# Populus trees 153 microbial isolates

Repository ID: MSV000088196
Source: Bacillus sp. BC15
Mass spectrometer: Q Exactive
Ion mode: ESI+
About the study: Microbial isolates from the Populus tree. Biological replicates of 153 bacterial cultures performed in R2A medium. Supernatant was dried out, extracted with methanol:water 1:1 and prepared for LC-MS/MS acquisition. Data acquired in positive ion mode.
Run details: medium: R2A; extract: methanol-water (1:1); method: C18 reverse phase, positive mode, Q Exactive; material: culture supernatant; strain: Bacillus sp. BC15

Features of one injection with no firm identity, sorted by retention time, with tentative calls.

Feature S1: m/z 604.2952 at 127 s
473.2227 : 39 <C20H33N4O9+ (C9H9N lost)>, 472.2198 : 65 <C23H30N5O6+ (C6H12O3 lost)>, 445.2279 : 25 <C19H33N4O8+ (C10H9NO lost)>, 444.2246 : 43, 325.1509 : 22 <C14H21N4O5+>,
245.1135 : 100 <C10H17N2O5+>, 197.1286 : 30 <C10H17N2O2+>, 155.0817 : 42 <C7H11N2O2+>, 136.0759 : 23 <C8H10NO+>, 127.0867 : 63 <C6H11N2O+>
Annotation: C29H42N5O9+; most likely C29H41N5O9 as [M+H]+. No structure assigned. Class: Polypeptides. This scan alone may not settle the call. Estimated probability 0.85.
Chance of each structure for C29H41N5O9 [M+H]+: CC(C)C(N)C(=O)N1CCCC1C(=O)NC(Cc1ccc(O)cc1)C(=O)N1CCCC1C(=O)NC(CCC(=O)O)C(=O)O (in silico) 0.18; none of these 0.82

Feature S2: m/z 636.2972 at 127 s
407.1927 : 23, 349.1870 : 15, 263.1394 : 23 <C14H19N2O3+>, 261.1263 : 15, 260.1245 : 100 <C10H18N3O5+>,
212.1033 : 19 <C9H14N3O3+>, 171.0767 : 24 <C7H11N2O3+>, 132.0656 : 18 <C5H10NO3+>, 129.1023 : 37, 120.0809 : 20
Annotation: C28H42N7O10+; most likely C28H41N7O10 as [M+H]+. No structure assigned. Estimated probability 0.85.

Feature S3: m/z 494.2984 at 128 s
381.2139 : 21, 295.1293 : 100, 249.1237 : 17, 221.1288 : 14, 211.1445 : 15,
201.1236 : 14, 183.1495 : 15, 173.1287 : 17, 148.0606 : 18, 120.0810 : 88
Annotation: Low-mass fragments fit 173.1287 C8H17N2O2+, 148.0606 C5H10NO4+. Formula candidates: C24H40N5O6+ (score 0.10, explains 100%). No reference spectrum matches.

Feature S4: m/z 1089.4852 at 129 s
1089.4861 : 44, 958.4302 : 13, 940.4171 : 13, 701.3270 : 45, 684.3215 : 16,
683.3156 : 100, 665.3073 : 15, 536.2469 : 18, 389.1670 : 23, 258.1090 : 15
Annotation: No confident formula. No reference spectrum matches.

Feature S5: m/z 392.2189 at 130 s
279.1343 : 100 <C14H19N2O4+ (C6H11NO lost)>, 245.1135 : 23 <C10H17N2O5+ (C10H13N lost)>, 209.0925 : 24 <C10H13N2O3+ (C10H17NO2 lost)>, 183.1494 : 27 <C10H19N2O+>, 181.0974 : 25 <C9H13N2O2+>,
166.0865 : 46 <C9H12NO2+>, 136.0758 : 29 <C8H10NO+>, 129.1023 : 64, 120.0809 : 51, 116.0707 : 41 <C5H10NO2+>
Annotation: C20H30N3O5+; most likely C20H29N3O5 as [M+H]+. No structure assigned. Estimated probability 0.86.

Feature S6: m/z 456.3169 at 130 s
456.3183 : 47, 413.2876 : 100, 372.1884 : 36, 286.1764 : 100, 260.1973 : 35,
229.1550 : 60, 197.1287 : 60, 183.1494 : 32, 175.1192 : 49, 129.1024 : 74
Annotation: No confident formula. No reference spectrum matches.

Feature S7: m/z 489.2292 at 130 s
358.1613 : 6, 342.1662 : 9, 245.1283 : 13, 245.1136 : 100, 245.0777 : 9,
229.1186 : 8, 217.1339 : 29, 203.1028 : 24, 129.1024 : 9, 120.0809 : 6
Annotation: No confident formula. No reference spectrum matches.

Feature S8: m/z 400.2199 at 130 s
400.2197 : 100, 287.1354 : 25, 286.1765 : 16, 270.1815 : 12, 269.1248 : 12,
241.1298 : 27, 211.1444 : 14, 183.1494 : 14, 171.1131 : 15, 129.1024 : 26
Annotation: Low-mass fragments fit 171.1131 C8H15N2O2+. Formula candidates: C17H30N5O6+ (score 0.09, explains 97%). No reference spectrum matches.

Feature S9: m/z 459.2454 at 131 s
459.2465 : 23 <C20H35N4O8+ precursor>, 358.1978 : 36 <C16H28N3O6+ (C4H7NO2 lost)>, 243.1343 : 40 <C11H19N2O4+>, 227.1032 : 28 <C10H15N2O4+>, 199.1080 : 39 <C9H15N2O3+>,
171.1130 : 35 <C8H15N2O2+>, 166.0865 : 46 <C9H12NO2+>, 129.1024 : 100, 120.0810 : 92, 102.0551 : 25 <C4H8NO2+>
Annotation: Ion formula probably C20H35N4O8+. Another ion of the same compound would help confirm this. Estimated probability 0.79.

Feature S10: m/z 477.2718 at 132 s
477.2711 : 14 <C24H37N4O6+ precursor>, 378.2029 : 38 <C19H28N3O5+ (C5H9NO lost)>, 296.1973 : 15 <C15H26N3O3+ (C9H11NO3 lost)>, 281.1499 : 11 <C14H21N2O4+ (C10H16N2O2 lost)>, 197.1286 : 100 <C10H17N2O2+>,
169.1337 : 54 <C9H17N2O+>, 136.0758 : 7 <C8H10NO+>, 129.1023 : 16, 120.0809 : 7, 110.0714 : 7 <C5H8N3+>
Annotation: Ion formula probably C24H37N4O6+. Estimated probability 0.56.

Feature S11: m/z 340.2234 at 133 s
340.2235 : 22 <C17H30N3O4+ precursor>, 243.1706 : 26 <C12H23N2O3+ (C5H7NO lost)>, 224.1481 : 6, 223.1444 : 83 <C12H19N2O2+ (C5H11NO2 lost)>, 196.1528 : 5,
195.1494 : 83 <C11H19N2O+ (C6H11NO3 lost)>, 168.1578 : 6, 167.1545 : 100 <C10H19N2+ (C7H11NO4 lost)>, 161.0923 : 4 <C6H13N2O3+ (C11H17NO lost)>, 129.1024 : 3
Annotation: Ion formula probably C17H30N3O4+. Estimated probability 0.78.

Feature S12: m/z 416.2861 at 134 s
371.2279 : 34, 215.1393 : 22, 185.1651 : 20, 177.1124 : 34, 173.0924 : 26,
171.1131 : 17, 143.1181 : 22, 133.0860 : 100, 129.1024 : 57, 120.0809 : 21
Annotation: Ion formula probably C18H42NO9+. This scan alone may not settle the call. Some main peaks are unassigned, so the spectrum may be mixed.

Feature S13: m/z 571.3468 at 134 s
571.3480 : 31 <C26H47N6O8+ precursor>, 452.2874 : 65 <C22H38N5O5+ (C4H9NO3 lost)>, 434.2770 : 15, 424.2925 : 18, 339.2028 : 14,
294.1451 : 19 <C14H20N3O4+>, 260.1609 : 43 <C11H22N3O4+>, 147.0766 : 75 <C5H11N2O3+>, 130.0501 : 32 <C5H8NO3+>, 129.1024 : 100
Annotation: C26H47N6O8+; most likely C26H46N6O8 as [M+H]+. No structure assigned. Class: Macrolactams. This scan alone may not settle the call. Estimated probability 0.89.

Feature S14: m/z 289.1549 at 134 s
289.1542 : 11 <C16H21N2O3+ precursor>, 271.1649 : 3, 261.1238 : 4 <C14H17N2O3+ (C2H4 lost)>, 243.1133 : 8 <C14H15N2O2+ (C2H6O lost)>, 193.1056 : 8,
192.1021 : 100 <C11H14NO2+ (C5H7NO lost)>, 146.0966 : 15 <C10H12N+ (C6H9NO3 lost)>, 130.0865 : 3, 129.1024 : 6, 120.0810 : 7
Annotation: Ion formula probably C16H21N2O3+. This scan alone may not settle the call. Estimated probability 0.63.

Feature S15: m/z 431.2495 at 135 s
261.1451 : 49 <C11H21N2O5+ (C8H14N2O2 lost)>, 243.1342 : 78 <C11H19N2O4+ (C8H16N2O3 lost)>, 229.1187 : 65 <C10H17N2O4+>, 215.1394 : 84 <C10H19N2O3+>, 189.1236 : 63 <C8H17N2O3+>,
171.1131 : 56 <C8H15N2O2+>, 148.0606 : 49 <C5H10NO4+>, 132.0657 : 100 <C5H10NO3+>, 129.1024 : 96, 120.0810 : 65
Annotation: C19H35N4O7+; most likely C19H34N4O7 as [M+H]+. No structure assigned. This scan alone may not settle the call. Estimated probability 0.77.

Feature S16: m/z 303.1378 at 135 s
303.1375 : 100 <C13H23N2O4S+ precursor>, 261.1239 : 33, 201.0694 : 10 <C8H13N2O2S+ (C5H10O2 lost)>, 172.0606 : 10 <C7H10NO4+ (C6H13NS lost)>, 159.0589 : 15 <C6H11N2OS+ (C7H12O3 lost)>,
144.1021 : 19 <C7H14NO2+ (C6H9NO2S lost)>, 144.0657 : 12 <C6H10NO3+ (C7H13NOS lost)>, 132.1021 : 15 <C6H14NO2+ (C7H9NO2S lost)>, 129.1024 : 10, 120.0809 : 23
Annotation: Ion formula probably C13H23N2O4S+. Another ion of the same compound would help confirm this. Estimated probability 0.55.

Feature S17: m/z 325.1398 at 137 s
325.1399 : 26 <C15H21N2O6+ precursor>, 308.1328 : 6, 307.1292 : 65 <C15H19N2O5+ (H2O lost)>, 289.1186 : 4 <C15H17N2O4+ (2 H2O lost)>, 192.0852 : 6,
191.0817 : 100 <C10H11N2O2+ (C5H10O4 lost)>, 136.0759 : 4 <C8H10NO+ (C7H11NO5 lost)>, 129.1023 : 11, 120.0810 : 10, 116.0708 : 4
Annotation: [M+H]+ of C15H20N2O6; best candidate, uncertain: Quinoxalinedione + 2Methyl +, Cc1cc2[nH]c(=O)c(=O)n(CC(O)C(O)C(O)CO)c2cc1C. Class: Diazanaphthalenes. Estimated probability 0.55.
Chance of each structure for C15H20N2O6 [M+H]+: Quinoxalinedione + 2Methyl +, Cc1cc2[nH]c(=O)c(=O)n(CC(O)C(O)C(O)CO)c2cc1C 0.55; CC1NC(=O)c2ccccc2N(CC(O)C(O)C(O)CO)C1=O 0.04; Cc1cc2[nH]c(=O)c(=O)[nH]c2c(CC(O)C(O)C(O)CO)c1C 0.04; none of these 0.37

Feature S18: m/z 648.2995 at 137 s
490.2302 : 29 <C23H32N5O7+ (C6H10N2O3 lost)>, 434.2120 : 14, 433.2086 : 100, 336.1557 : 37, 313.1510 : 11 <C13H21N4O5+>,
268.1295 : 11 <C12H18N3O4+>, 240.0981 : 22 <C10H14N3O4+>, 155.0816 : 26 <C7H11N2O2+>, 129.1023 : 11, 127.0867 : 28 <C6H11N2O+>
Annotation: Ion formula probably C29H42N7O10+. This scan alone may not settle the call. Estimated probability 0.65.

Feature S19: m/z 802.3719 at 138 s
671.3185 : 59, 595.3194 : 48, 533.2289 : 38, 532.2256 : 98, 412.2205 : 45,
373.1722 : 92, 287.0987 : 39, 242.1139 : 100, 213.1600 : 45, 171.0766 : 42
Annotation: Low-mass fragments fit 171.0766 C7H11N2O3+. No confident formula. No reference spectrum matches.

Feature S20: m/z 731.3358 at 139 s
473.2224 : 18, 472.2197 : 100, 454.2093 : 19, 444.2247 : 68, 375.1668 : 17,
325.1509 : 22 <C14H21N4O5+>, 260.1245 : 62 <C10H18N3O5+>, 171.0767 : 21 <C7H11N2O3+>, 155.0817 : 25 <C7H11N2O2+>, 127.0867 : 30 <C6H11N2O+>
Annotation: Ion formula probably C33H47N8O11+. Another ion of the same compound would help confirm this. Estimated probability 0.75.

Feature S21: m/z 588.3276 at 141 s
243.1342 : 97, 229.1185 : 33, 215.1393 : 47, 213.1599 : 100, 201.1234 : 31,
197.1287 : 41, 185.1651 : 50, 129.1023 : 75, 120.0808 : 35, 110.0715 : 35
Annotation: Low-mass fragments fit 110.0715 C5H8N3+. Formula candidates: C31H46N3O8+ (score 0.42, explains 96%). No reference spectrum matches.

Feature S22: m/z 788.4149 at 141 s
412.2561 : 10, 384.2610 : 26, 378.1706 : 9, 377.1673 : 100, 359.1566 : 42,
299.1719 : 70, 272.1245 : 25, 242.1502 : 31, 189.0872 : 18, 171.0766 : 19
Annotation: Low-mass fragments fit 171.0766 C7H11N2O3+. No confident formula. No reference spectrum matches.

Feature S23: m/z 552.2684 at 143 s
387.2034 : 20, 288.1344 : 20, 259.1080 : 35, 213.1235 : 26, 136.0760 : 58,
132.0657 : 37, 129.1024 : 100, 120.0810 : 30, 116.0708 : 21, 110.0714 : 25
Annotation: Low-mass fragments fit 136.0760 C8H10NO+, 132.0657 C5H10NO3+, 116.0708 C5H10NO2+, 110.0714 C5H8N3+. No confident formula. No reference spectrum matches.

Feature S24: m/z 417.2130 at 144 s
320.1610 : 4 <C16H22N3O4+ (C5H7NO lost)>, 304.1330 : 9 <C20H18NO2+ (CH11N3O3 lost)>, 245.1288 : 14 <C14H17N2O2+ (C7H12N2O3 lost)>, 217.1339 : 38 <C13H17N2O+>, 174.0956 : 4,
173.0923 : 100 <C7H13N2O3+>, 155.0817 : 9 <C7H11N2O2+>, 129.1024 : 5, 127.0868 : 9 <C6H11N2O+>, 120.0809 : 4
Annotation: [M+H]+ of C21H28N4O5; a weak lead is O=C(O)CNC(=O)C1CCCN1C(=O)C(Cc1ccccc1)NC(=O)C1CCCN1 or something close to it. Estimated probability 0.53.
Chance of each structure for C21H28N4O5 [M+H]+: O=C(O)CNC(=O)C1CCCN1C(=O)C(Cc1ccccc1)NC(=O)C1CCCN1 0.53; none of these 0.47

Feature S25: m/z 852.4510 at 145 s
683.3447 : 20, 682.3414 : 100, 580.3458 : 20, 512.2726 : 24, 438.2354 : 75,
410.2404 : 27, 381.2134 : 50, 353.2188 : 53, 245.1135 : 49 <C10H17N2O5+>, 171.0766 : 19 <C7H11N2O3+>
Annotation: C38H62N9O13+; most likely C38H61N9O13 as [M+H]+. No structure assigned. Estimated probability 0.76.

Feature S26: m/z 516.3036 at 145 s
314.1714 : 52 <C14H24N3O5+>, 269.1499 : 11 <C13H21N2O4+>, 215.1030 : 100 <C9H15N2O4+>, 213.1600 : 22 <C11H21N2O2+>, 203.1393 : 15 <C9H19N2O3+>,
187.1079 : 38 <C8H15N2O3+>, 185.1651 : 20 <C10H21N2O+>, 136.0758 : 7 <C8H10NO+>, 129.1024 : 16, 120.0809 : 7
Annotation: C23H42N5O8+; most likely C23H41N5O8 as [M+H]+. No structure assigned. Estimated probability 0.79.

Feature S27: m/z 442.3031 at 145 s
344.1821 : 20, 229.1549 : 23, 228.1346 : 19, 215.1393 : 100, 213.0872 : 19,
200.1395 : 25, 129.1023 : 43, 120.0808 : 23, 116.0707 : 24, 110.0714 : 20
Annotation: Low-mass fragments fit 116.0707 C5H10NO2+, 110.0714 C5H8N3+. Formula candidates: C21H40N5O5+ (score 0.21, explains 95%). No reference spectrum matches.

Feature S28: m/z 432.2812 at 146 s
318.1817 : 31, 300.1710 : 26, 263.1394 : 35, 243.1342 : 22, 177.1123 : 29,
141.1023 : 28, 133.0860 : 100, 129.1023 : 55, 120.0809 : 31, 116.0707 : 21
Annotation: Composition C18H42NO10+; not identified further. This scan alone may not settle the call. Some main peaks are unassigned, so the spectrum may be mixed.

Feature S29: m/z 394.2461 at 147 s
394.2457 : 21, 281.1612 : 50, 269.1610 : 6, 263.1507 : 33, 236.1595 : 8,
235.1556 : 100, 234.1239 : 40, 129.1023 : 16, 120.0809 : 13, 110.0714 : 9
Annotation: Low-mass fragments fit 110.0714 C5H8N3+. Formula candidates: C19H32N5O4+ (score 0.45, explains 89%). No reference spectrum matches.

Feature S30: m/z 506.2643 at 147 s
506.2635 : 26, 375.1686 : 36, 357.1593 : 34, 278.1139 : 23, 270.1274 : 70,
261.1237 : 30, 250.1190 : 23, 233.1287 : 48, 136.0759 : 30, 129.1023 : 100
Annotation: Low-mass fragments fit 136.0759 C8H10NO+. No confident formula. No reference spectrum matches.
